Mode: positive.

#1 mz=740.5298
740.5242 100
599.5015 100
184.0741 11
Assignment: Ranked ion formulas (unconfirmed): C41H74NO10+ 0.61. The first would be C41H73NO10 as [M+H]+. Eluted at 362 s.

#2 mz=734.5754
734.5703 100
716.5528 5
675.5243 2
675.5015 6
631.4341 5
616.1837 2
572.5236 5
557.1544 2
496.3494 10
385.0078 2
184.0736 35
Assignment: Losses from the precursor: C3H9N to 675.5015, C6H10O5 to 572.5236. Eluted at 326 s.

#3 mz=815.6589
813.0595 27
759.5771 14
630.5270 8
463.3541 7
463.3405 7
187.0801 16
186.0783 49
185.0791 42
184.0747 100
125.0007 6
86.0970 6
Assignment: Ion formula probably C46H92N2O7P+. A better scan would help confirm this. Eluted at 408 s.

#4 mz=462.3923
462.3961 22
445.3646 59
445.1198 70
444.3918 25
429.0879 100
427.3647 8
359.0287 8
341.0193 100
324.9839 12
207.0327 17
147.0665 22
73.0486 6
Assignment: Likely siloxane background ion. Estimated probability 0.95. Eluted at 358 s.

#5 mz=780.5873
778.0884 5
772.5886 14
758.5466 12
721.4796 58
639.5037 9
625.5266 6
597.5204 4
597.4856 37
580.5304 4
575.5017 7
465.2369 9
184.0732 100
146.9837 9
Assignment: Ion formula probably C45H83NO7P+. Eluted at 383 s.

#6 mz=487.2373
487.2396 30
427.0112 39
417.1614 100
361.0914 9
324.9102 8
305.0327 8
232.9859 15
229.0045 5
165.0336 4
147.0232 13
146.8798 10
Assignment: C24H41O6P2+; most likely C24H40O6P2 as [M+H]+. No structure assigned. A better scan would help confirm this. Estimated probability 0.72. Eluted at 307 s.
Chance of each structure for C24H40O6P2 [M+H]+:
  CC(C)(C)COP1OCC2(CO1)COP(Oc1ccc(C(C)(C)C)cc1C(C)(C)C)OC2 (in silico) (0.15)
  something else (0.85)

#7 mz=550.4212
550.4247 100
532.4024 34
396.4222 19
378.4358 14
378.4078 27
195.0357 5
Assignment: Ion formula probably C29H61NO6P+. A better scan would help confirm this. Eluted at 335 s.

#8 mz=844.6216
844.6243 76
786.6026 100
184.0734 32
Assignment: Ion formula probably C48H88NNaO7P+. A better scan would help confirm this. Eluted at 404 s.

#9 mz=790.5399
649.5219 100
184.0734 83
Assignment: Losses from the precursor: C2H8NO4P to 649.5219. Ion formula probably C45H77NO8P+. Likely class: Glycerophospholipids. Estimated probability 0.89. Eluted at 384 s.

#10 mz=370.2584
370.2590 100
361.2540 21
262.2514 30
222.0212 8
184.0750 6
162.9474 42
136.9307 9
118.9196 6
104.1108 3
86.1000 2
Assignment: Ion formula probably C20H36NO5+. The call may need more than this one scan. Eluted at 315 s.

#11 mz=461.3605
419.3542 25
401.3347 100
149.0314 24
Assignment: Composition C29H49O4+; not identified further. A better scan would help confirm this. Some main peaks are unassigned, so the spectrum may be mixed. Eluted at 342 s.

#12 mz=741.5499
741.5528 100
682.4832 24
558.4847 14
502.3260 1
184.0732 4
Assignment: Composition C39H79N2NaO7P+; not identified further. Eluted at 335 s.

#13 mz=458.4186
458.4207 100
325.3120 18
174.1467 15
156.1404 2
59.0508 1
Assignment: Ion formula probably C27H56NO4+. A better scan would help confirm this. Estimated probability 0.83. Eluted at 298 s.

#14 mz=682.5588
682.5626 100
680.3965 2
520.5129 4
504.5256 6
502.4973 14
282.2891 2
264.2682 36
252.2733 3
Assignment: Losses from the precursor: C6H12O6 to 502.4973. Likely the lipid HexCer 34:1;O2 (C40H77NO8, [M+H-H2O]+). Estimated probability 0.77. Eluted at 370 s.

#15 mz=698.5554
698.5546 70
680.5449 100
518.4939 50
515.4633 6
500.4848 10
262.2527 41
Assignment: Losses from the precursor: H2O to 680.5449, C6H12O6 to 518.4939. A weak lead: HexCer 34:2;O2, C40H75NO8, [M+H]+. Estimated probability 0.52. Eluted at 337 s.

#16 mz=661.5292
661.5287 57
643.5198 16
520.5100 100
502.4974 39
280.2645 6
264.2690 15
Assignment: Losses from the precursor: H2O to 643.5198, C2H8NO4P to 520.5100. Likely the lipid PE-Cer 34:1;O2 (C36H73N2O6P, [M+H]+). Estimated probability 0.73. Eluted at 355 s.

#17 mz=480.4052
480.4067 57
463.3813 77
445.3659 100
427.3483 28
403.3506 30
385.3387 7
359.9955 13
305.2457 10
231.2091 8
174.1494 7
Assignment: Losses from the precursor: NH3 to 463.3813. Ion formula probably C29H54NO4+. This ion alone may not settle the call. Eluted at 294 s.

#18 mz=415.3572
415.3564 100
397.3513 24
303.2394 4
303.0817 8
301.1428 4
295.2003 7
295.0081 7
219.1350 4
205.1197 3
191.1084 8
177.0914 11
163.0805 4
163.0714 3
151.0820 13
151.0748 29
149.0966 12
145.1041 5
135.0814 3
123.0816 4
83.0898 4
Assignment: Ion formula probably C28H47O2+. Eluted at 295 s.

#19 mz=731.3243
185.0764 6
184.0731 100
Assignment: Ranked ion formulas (unconfirmed): C33H51N2O16+ 0.14. Eluted at 362 s.

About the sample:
Organism or sample type: Homo sapiens
Run details: method: QTOF positive mode; material: plasma
Data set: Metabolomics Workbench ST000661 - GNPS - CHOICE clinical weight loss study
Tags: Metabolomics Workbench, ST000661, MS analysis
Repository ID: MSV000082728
